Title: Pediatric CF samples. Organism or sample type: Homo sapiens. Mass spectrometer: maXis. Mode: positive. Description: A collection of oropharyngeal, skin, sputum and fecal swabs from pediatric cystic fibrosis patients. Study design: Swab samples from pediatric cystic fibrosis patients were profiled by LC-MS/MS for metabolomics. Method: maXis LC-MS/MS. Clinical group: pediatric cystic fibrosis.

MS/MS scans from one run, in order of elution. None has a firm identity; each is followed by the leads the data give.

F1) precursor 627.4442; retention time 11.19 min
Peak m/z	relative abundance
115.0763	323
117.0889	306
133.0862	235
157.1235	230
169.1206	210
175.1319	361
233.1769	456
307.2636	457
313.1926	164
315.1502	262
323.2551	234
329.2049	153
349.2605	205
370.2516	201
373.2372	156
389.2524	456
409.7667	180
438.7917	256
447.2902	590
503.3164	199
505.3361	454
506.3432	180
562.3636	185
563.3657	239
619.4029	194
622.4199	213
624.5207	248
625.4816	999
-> Low-mass fragments fit 133.0862 C6H13O3+. Possible markers: 133.0862 (polyethylene glycol unit).

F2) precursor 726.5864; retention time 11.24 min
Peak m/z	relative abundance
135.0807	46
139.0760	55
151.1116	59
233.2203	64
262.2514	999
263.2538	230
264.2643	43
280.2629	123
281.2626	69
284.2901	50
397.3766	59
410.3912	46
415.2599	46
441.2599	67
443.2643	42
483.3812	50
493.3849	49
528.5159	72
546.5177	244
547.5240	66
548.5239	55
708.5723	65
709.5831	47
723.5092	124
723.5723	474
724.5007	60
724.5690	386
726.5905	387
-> Likely the lipid HexCer 36:2;O2 (C42H79NO8, [M+H]+).

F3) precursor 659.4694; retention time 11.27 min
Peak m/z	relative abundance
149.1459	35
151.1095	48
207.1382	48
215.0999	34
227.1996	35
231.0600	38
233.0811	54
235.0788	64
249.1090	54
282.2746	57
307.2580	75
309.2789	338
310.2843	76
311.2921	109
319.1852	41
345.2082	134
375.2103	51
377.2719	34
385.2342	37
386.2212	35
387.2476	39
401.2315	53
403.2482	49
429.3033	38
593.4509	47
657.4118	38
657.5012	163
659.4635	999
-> Not annotated.
